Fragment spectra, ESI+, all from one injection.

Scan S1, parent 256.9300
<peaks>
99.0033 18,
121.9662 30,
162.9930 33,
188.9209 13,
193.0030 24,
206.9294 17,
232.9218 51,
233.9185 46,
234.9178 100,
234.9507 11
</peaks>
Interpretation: Likely inorganic or metal-containing ion. Confidence 0.80. Retention 0.5 min.

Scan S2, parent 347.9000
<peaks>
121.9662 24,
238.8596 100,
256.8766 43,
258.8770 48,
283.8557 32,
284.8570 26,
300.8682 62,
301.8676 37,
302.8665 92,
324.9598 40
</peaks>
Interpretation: Likely inorganic or metal-containing ion. Confidence 0.80. Retention 0.5 min.

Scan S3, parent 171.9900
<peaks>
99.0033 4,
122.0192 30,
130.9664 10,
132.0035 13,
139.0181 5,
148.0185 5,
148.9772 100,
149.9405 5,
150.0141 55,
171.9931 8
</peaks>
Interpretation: Probably not a sample metabolite as such: iron adduct ion, FeC2H9N2O2Na+. Confidence 0.91. Retention 0.5 min.

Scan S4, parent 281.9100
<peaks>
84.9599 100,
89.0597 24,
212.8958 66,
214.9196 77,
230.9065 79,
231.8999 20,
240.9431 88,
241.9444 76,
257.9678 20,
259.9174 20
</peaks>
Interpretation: Likely inorganic or metal-containing ion. Confidence 0.80. Retention 0.6 min.

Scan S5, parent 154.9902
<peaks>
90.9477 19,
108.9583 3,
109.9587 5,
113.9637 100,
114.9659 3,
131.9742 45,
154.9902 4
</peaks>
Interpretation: Likely inorganic or metal-containing ion. Confidence 0.80. Retention 0.6 min.

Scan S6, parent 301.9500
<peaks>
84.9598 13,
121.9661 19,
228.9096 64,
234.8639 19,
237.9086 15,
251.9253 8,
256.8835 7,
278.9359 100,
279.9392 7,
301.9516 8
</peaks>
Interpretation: Likely inorganic or metal-containing ion. Confidence 0.80. Retention 0.6 min.

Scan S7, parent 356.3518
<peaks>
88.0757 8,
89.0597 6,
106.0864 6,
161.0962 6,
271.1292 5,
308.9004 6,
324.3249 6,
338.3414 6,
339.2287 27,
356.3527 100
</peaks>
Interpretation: Precursor loses H2O to 338.3414, CH4O to 324.3249. Retention 0.6 min.

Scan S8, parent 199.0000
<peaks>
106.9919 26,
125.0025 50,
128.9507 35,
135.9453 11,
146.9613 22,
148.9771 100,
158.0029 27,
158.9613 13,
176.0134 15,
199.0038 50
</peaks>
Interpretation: Likely inorganic or metal-containing ion. A better scan would help confirm this. Confidence 0.78. Retention 0.6 min.

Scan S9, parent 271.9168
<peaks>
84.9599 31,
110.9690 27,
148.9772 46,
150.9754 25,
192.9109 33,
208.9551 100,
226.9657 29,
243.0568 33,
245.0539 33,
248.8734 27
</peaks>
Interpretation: Likely inorganic or metal-containing ion. Confidence 0.80. Retention 0.6 min.

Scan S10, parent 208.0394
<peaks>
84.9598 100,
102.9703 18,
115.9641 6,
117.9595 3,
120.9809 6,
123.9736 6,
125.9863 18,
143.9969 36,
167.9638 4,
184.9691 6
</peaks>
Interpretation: Probably not a sample metabolite as such: calcium adduct ion, CaC7H10N3O2+. Confidence 0.80. Retention 0.6 min.

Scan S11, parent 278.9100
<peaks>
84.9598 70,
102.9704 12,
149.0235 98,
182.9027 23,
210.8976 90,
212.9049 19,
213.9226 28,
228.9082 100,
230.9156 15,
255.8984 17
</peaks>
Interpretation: Likely inorganic or metal-containing ion. Confidence 0.80. Retention 0.6 min.

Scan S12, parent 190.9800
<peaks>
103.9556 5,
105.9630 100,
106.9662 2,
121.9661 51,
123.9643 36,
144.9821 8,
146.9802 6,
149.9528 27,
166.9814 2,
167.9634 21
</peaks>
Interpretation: Likely inorganic or metal-containing ion. Confidence 0.80. Retention 0.6 min.

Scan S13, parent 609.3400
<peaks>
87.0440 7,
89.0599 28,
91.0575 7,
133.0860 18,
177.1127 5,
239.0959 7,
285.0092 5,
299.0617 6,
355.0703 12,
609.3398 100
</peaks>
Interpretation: Likely Cc1cc(CCC(=O)OCCOCCOCCOC(=O)CCc2cc(C)c(O)c(C(C)(C)C)c2)cc(C(C)(C)C)c1O (C34H50O8, [M+Na]+). Class: Benzene and substituted derivatives. This ion alone may not settle the call. Confidence 0.79. Retention 0.6 min.
Peak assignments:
609.3398 C34H50NaO8+ (precursor)
87.0440 C4H7O2+

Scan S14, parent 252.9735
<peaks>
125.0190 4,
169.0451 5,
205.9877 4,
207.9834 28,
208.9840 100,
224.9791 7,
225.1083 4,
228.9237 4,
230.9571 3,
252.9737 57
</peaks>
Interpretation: Likely inorganic or metal-containing ion. Confidence 0.80. Retention 0.6 min.

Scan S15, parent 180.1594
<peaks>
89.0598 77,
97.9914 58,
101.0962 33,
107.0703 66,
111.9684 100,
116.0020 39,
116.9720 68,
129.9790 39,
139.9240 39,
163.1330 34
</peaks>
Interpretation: Ion formula probably C8H22NO3+. Much of the strong signal is not assigned to this ion. Retention 0.6 min.

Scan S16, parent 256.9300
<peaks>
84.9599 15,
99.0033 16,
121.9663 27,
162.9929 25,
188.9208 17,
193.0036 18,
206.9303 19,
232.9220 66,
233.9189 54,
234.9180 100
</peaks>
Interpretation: Likely inorganic or metal-containing ion. Confidence 0.80. Retention 0.6 min.

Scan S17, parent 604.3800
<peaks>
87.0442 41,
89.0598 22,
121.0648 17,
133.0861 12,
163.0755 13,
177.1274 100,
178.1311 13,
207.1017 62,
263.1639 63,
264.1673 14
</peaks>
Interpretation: [M+NH4]+ of C34H50O8; probably Cc1cc(CCC(=O)OCCOCCOCCOC(=O)CCc2cc(C)c(O)c(C(C)(C)C)c2)cc(C(C)(C)C)c1O or a near isomer. Confidence 0.81. Retention 0.6 min.
Peak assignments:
263.1639 C16H23O3+
207.1017 C12H15O3+
177.1274 C12H17O+
163.0755 C10H11O2+
121.0648 C8H9O+
87.0442 C4H7O2+
Structure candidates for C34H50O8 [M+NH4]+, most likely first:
Cc1cc(CCC(=O)OCCOCCOCCOC(=O)CCc2cc(C)c(O)c(C(C)(C)C)c2)cc(C(C)(C)C)c1O 0.27
Cc1cc(O)c(C(C)(C)C)cc1CCC(=O)OCCOCCOCCOC(=O)CCc1cc(C(C)(C)C)c(O)cc1C 0.08
CCCCc1cc(CCC(=O)OCCOCCOCCOC(=O)CCc2cc(C)c(O)c(CCCC)c2)cc(C)c1O 0.04
Cc1cc(CCC(=O)OCCOCCOCCOC(=O)CCc2cc(C)c(O)c(CC(C)C)c2)cc(CC(C)C)c1O 0.04
Cc1c(CCC(=O)OCCOCCOCCOC(=O)CCc2ccc(O)c(C(C)(C)C)c2C)ccc(O)c1C(C)(C)C 0.03
none of these 0.54

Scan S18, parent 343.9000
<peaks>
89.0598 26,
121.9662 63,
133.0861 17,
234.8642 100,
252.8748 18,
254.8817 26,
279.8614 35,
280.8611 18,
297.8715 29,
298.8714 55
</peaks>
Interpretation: Likely inorganic or metal-containing ion. Confidence 0.80. Retention 0.6 min.

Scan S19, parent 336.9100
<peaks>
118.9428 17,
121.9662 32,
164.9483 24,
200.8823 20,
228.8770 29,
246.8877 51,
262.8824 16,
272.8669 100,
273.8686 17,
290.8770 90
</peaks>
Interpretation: Likely inorganic or metal-containing ion. Confidence 0.80. Retention 0.6 min.

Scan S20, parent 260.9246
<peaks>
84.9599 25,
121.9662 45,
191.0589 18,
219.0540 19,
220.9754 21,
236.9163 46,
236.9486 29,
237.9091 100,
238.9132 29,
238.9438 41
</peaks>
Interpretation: Likely inorganic or metal-containing ion. A better scan would help confirm this. Confidence 0.72. Retention 0.6 min.

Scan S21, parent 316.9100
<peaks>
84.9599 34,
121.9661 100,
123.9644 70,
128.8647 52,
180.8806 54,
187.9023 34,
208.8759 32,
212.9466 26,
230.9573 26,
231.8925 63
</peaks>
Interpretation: Likely inorganic or metal-containing ion. Confidence 0.80. Retention 0.7 min.

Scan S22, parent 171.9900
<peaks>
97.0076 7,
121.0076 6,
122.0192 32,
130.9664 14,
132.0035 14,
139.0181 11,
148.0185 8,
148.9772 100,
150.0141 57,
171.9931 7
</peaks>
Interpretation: Probably not a sample metabolite as such: iron adduct ion, FeC2H9N2O2Na+. Confidence 0.91. Retention 0.7 min.

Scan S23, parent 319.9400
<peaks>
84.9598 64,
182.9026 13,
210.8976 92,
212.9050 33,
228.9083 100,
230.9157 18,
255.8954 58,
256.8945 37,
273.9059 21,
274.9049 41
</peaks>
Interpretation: Likely inorganic or metal-containing ion. Confidence 0.80. Retention 0.7 min.

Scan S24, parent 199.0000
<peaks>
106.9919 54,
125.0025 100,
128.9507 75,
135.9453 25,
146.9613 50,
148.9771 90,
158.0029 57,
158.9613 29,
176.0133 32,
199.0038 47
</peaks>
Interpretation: Likely inorganic or metal-containing ion. Confidence 0.80. Retention 0.7 min.

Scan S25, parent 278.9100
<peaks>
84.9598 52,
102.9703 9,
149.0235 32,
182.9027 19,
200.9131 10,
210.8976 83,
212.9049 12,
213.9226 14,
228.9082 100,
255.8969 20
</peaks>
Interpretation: Likely inorganic or metal-containing ion. Confidence 0.80. Retention 0.7 min.

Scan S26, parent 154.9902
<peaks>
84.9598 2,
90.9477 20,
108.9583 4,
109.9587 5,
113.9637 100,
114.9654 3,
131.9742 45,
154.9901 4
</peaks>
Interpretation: Likely inorganic or metal-containing ion. Confidence 0.80. Retention 0.7 min.

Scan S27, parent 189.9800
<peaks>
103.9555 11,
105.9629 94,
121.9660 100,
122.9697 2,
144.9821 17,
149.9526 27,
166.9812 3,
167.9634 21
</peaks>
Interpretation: Likely inorganic or metal-containing ion. Confidence 0.80. Retention 0.7 min.

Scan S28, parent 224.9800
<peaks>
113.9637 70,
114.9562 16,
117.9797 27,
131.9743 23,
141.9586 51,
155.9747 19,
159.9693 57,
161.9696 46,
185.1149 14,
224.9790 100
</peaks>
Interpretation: Likely inorganic or metal-containing ion. Confidence 0.80. Retention 0.7 min.

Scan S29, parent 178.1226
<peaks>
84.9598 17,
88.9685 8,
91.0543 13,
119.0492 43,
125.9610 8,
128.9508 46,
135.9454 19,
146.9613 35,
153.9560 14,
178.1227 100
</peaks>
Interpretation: Ion formula C11H16NO+; adduct and structure open. A better scan would help confirm this. Retention 0.7 min.

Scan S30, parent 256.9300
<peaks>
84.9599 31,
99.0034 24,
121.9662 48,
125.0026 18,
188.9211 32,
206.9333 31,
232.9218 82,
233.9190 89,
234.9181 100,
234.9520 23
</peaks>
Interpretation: Likely inorganic or metal-containing ion. Confidence 0.80. Retention 0.7 min.

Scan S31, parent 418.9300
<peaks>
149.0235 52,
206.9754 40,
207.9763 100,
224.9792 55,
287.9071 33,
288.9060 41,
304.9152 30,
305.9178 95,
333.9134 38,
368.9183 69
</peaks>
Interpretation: Likely inorganic or metal-containing ion. Confidence 0.80. Retention 0.7 min.

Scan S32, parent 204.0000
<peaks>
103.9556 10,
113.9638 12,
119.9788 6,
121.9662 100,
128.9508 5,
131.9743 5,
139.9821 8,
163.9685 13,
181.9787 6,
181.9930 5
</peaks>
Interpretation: Likely inorganic or metal-containing ion. Confidence 0.80. Retention 0.7 min.

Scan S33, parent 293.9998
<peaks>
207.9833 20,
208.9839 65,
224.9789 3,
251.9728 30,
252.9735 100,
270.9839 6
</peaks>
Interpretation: Likely inorganic or metal-containing ion. Confidence 0.80. Retention 0.7 min.

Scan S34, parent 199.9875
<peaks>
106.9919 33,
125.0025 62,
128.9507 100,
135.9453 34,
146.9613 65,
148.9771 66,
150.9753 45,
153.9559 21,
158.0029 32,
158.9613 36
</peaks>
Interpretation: Likely inorganic or metal-containing ion. Confidence 0.80. Retention 0.7 min.

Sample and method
MS platform: Q Exactive
Run type: blank
Data set: ONR RatStudy
Tags: Sleep Deprivation
Accession: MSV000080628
